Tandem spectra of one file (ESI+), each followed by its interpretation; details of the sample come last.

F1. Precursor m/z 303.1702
243.149:100% <C15H19N2O+ loss of C2H4O2>
215.118:20% <C13H15N2O+ loss of C4H8O2>
303.168:14% <precursor>
228.125:14% <C14H16N2O+•>
230.140:13% <C14H18N2O+•>
244.153:12%
148.076:10% <C9H10NO+ loss of C8H13NO2>
166.086:10% <C9H12NO2+ loss of C8H11NO>
229.132:10%
124.075:9% <C7H10NO+ loss of C10H13NO2>
227.117:6% <C14H15N2O+ loss of C3H8O2>
214.112:6%
215.155:6% <C14H19N2+ loss of C3H4O3>
213.103:5% <C13H13N2O+ loss of C4H10O2>
226.122:5% <C15H16NO+ loss of C2H7NO2>
198.128:4% <C14H16N+ loss of C3H7NO3>
120.080:4%
231.146:4%
Result: Tentatively CCC1=C(C)C(=O)NC1=Cc1[nH]c(C)c(CCC(=O)O)c1C or a related isomer (C17H22N2O3, [M+H]+). Likely class: Tetrapyrroles and derivatives. Estimated probability 0.52. Retention time: 5.2 min.
Chance of each structure for C17H22N2O3 [M+H]+: CCC1=C(C)C(=O)NC1=Cc1[nH]c(C)c(CCC(=O)O)c1C (20%) | CCC1=C(CC)C(=Cc2[nH]cc(CCC(=O)O)c2C)NC1=O (4%) | CCC1=C(C)C(=O)NC1=Cc1cc(C)c(CCCC(=O)O)[nH]1 (3%) | something else (73%)

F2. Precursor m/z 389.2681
353.248:100% <C24H33O2+ loss of 2 H2O>
335.237:92% <C24H31O+ loss of 3 H2O>
145.101:36% <C11H13+>
317.225:36% <C24H29+ loss of H8O4>
133.101:34% <C10H13+>
157.101:30% <C12H13+>
209.133:29% <C16H17+ loss of C8H20O4>
371.257:29% <C24H35O3+ loss of H2O>
253.158:28%
211.147:27%
235.147:26%
245.153:26% <C16H21O2+ loss of C8H16O2>
183.119:26%
225.163:26% <C17H21+ loss of C7H16O4>
169.100:25% <C13H13+>
159.117:25% <C12H15+>
336.241:22%
227.143:22% <C16H19O+ loss of C8H18O3>
Result: Likely 7-Ketodeoxycholic acid, CC(CCC(=O)O)C1CCC2C3C(=O)CC4CC(O)CCC4(C)C3CC(O)C12C (C24H38O5, [M+H-H2O]+). Likely class: Steroids and steroid derivatives. Estimated probability 0.73. Retention time: 5.3 min.
Chance of each structure: 7-Ketodeoxycholic acid, CC(CCC(=O)O)C1CCC2C3C(=O)CC4CC(O)CCC4(C)C3CC(O)C12C as [M+H-H2O]+ (73%) | 9(11),(5beta)-Cholenic acid-3alpha-ol-12-one, CC(CCC(=O)O)C1CCC2C3CCC4CC(O)CCC4(C)C3=CC(=O)C12C as [M+H]+ (4%) | something else (23%)

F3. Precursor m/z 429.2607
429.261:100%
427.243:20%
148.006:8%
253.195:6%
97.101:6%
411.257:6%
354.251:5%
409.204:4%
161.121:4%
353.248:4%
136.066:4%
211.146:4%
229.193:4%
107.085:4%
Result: Ion formula C24H38NaO5+; adduct and structure open. Retention time: 5.3 min.

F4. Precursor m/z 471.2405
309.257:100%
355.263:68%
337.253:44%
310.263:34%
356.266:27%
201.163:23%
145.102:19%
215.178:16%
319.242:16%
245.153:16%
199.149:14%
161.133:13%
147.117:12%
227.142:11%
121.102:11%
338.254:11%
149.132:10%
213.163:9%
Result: Ion C24H39O7S+, likely [M+H]+ of C24H38O7S; structure open. Retention time: 5.4 min.

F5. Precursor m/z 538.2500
538.253:100% <precursor>
520.239:18% <C30H32F2N3O3+ loss of H2O>
502.231:10% <C30H30F2N3O2+ loss of 2 H2O>
521.236:6%
503.230:4%
535.361:3%
504.288:2%
522.282:2%
Result: Tentative composition C30H34F2N3O4+. A better scan would help confirm this. Estimated probability 0.68. Retention time: 5.4 min.
Chance of each structure for C30H33F2N3O4 [M+H]+: CC(C)(O)c1ccc(CN2CCC(c3ccc4ncc(C5CCC(=O)NC5=O)cc4c3F)C(C)(O)C2)cc1F (14%) | Cc1cccc(C(F)F)c1Oc1ccc(C(C)(C)O)cc1-c1cn(C)c(=O)c2[nH]c(C(=O)NC(C)(C)C)cc12 (4%) | something else (82%)

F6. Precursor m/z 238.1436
178.122:100% <C11H16NO+ loss of C2H4O2>
136.112:32% <C9H14N+ loss of C4H6O3>
148.075:16% <C9H10NO+ loss of C4H10O2>
238.146:13% <precursor>
109.065:11% <C7H9O+ loss of C6H11NO2>
137.095:9%
179.124:9%
150.130:9%
119.086:6% <C9H11+ loss of C4H9NO3>
108.082:4% <C7H10N+ loss of C6H10O3>
165.089:4%
124.989:4%
109.101:4%
177.125:4%
Result: Ion C13H20NO3+, likely [M+H]+ of C13H19NO3; structure open. Estimated probability 0.86. Retention time: 5.4 min.

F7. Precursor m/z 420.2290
295.144:100% <C18H19N2O2+ loss of C7H11NO>
166.087:32% <C9H12NO2+>
296.149:14%
180.102:10% <C10H14NO2+>
130.066:9% <C9H8N+>
280.121:5%
Result: Tentative composition C25H30N3O3+. Estimated probability 0.61. Retention time: 5.5 min.

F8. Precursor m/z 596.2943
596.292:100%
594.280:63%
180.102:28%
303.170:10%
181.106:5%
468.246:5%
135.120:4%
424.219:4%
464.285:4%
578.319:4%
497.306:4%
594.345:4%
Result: Tentative formulas, best first: C30H43N3NaO8+ (76% of fragment height). Retention time: 5.5 min.

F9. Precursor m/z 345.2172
180.102:100% <C10H14NO2+ loss of C10H15NO>
285.195:56% <C18H25N2O+ loss of C2H4O2>
284.203:43%
345.216:23% <precursor>
146.060:22% <C9H8NO+ loss of C11H21NO2>
147.056:20% <C8H7N2O+ loss of C12H22O2>
222.045:19%
219.076:15% <C11H11N2O3+ loss of C9H18>
162.055:13% <C9H8NO2+ loss of C11H21NO>
184.075:12% <C12H10NO+ loss of C8H19NO2>
206.046:11%
329.116:11%
120.081:11% <C8H10N+>
204.034:11%
124.076:10% <C7H10NO+>
240.057:9%
172.037:9%
224.058:8%
Result: Ion C20H29N2O3+, likely [M+H]+ of C20H28N2O3; structure open. A better scan would help confirm this. Estimated probability 0.80. Retention time: 5.7 min.

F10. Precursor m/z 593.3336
180.102:100% <C10H14NO2+>
303.170:44% <C17H23N2O3+>
181.105:12%
343.166:9% <C19H23N2O4+>
304.174:9%
344.172:7%
468.250:7%
124.076:6% <C7H10NO+>
Result: [M+H]+ of C33H44N4O6; best candidate, uncertain: Urobilinogen, CCC1=C(C)C(Cc2[nH]c(Cc3[nH]c(CC4NC(=O)C(C)=C4CC)c(C)c3CCC(=O)O)c(CCC(=O)O)c2C)NC1=O. Likely class: Tetrapyrroles and derivatives. Estimated probability 0.65. Retention time: 5.8 min.
Chance of each structure for C33H44N4O6 [M+H]+: Urobilinogen, CCC1=C(C)C(Cc2[nH]c(Cc3[nH]c(CC4NC(=O)C(C)=C4CC)c(C)c3CCC(=O)O)c(CCC(=O)O)c2C)NC1=O (65%) | CCC1=C(C)C(Cc2[nH]c(Cc3[nH]c(CC4NC(=O)C(CC)=C4C)c(C)c3CCC(=O)O)c(CCC(=O)O)c2C)NC1=O (6%) | something else (29%)

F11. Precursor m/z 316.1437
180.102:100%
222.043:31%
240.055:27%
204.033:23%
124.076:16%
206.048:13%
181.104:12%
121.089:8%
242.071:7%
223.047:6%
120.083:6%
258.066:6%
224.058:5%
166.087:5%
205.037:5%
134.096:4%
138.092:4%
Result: Likely calcium adduct ion: CaC13H26NO5+. Estimated probability 0.51. Retention time: 5.8 min.

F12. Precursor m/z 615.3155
313.152:100% <C16H22N2NaO3+>
202.084:61% <C10H13NNaO2+>
325.153:52% <C17H22N2NaO3+>
615.316:30% <precursor>
314.157:21%
180.102:20% <C10H14NO2+>
315.165:10% <C13H23N4O5+>
146.058:9% <C7H9NNaO+>
490.237:9%
203.087:8%
326.156:7%
303.170:6% <C17H23N2O3+>
281.162:5% <C16H22N2NaO+>
327.167:5%
347.130:4%
329.121:3%
491.235:3%
Result: [M+Na]+ of C33H44N4O6; best candidate, uncertain: Urobilinogen, CCC1=C(C)C(Cc2[nH]c(Cc3[nH]c(CC4NC(=O)C(C)=C4CC)c(C)c3CCC(=O)O)c(CCC(=O)O)c2C)NC1=O. Likely class: Tetrapyrroles and derivatives. Estimated probability 0.57. Retention time: 5.8 min.
Chance of each structure for C33H44N4O6 [M+Na]+: Urobilinogen, CCC1=C(C)C(Cc2[nH]c(Cc3[nH]c(CC4NC(=O)C(C)=C4CC)c(C)c3CCC(=O)O)c(CCC(=O)O)c2C)NC1=O (57%) | CCC1=C(C)C(Cc2[nH]c(Cc3[nH]c(CC4NC(=O)C(CC)=C4C)c(C)c3CCC(=O)O)c(CCC(=O)O)c2C)NC1=O (16%) | something else (27%)

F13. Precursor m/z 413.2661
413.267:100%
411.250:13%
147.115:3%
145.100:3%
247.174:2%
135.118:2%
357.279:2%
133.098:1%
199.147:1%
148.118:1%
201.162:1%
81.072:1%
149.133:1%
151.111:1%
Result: Ion C24H38NaO4+, likely [M+Na]+ of C24H38O4; structure open. Retention time: 5.9 min.

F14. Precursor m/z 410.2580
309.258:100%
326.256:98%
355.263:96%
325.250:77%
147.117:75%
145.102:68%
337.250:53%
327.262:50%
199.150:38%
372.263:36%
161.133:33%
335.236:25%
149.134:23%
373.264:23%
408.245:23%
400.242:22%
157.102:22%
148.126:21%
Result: By mass alone: 161.133 C12H17+, 147.117 C11H15+. Retention time: 6.1 min.

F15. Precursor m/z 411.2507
411.250:100% <precursor>
147.115:1%
395.299:1%
119.086:1% <C9H11+>
133.101:1% <C10H13+>
409.206:1%
325.252:1% <C23H33O+ loss of CH3NaO3>
159.119:1%
199.148:1% <C15H19+>
173.131:1% <C13H17+>
197.132:1% <C15H17+>
355.262:1%
145.099:1%
353.250:1%
143.084:1% <C11H11+>
157.102:1% <C12H13+>
326.256:1%
215.176:1%
Result: Ion C24H36NaO4+, likely [M+Na]+ of C24H36O4; structure open. Likely class: Steroids and steroid derivatives. A better scan would help confirm this. Estimated probability 0.90. Retention time: 6.1 min.
Chance of each structure for C24H36O4 [M+Na]+: 3,12-Diketocholanic acid, CC(CCC(=O)O)C1CCC2C3CCC4CC(=O)CCC4(C)C3CC(=O)C12C (48%) | CC(C=CC(=O)O)C1CCC2C3C(=O)CC4CC(O)CCC4(C)C3CCC12C (5%) | something else (47%)

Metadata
Sample origin: Acinonyx jubatus
Instrument: maXis
Time: Pre-transition
Treatment: diet change to new meat diet
Health: healthy
Method: C18 positive ESI maXis
Material: feces
Project: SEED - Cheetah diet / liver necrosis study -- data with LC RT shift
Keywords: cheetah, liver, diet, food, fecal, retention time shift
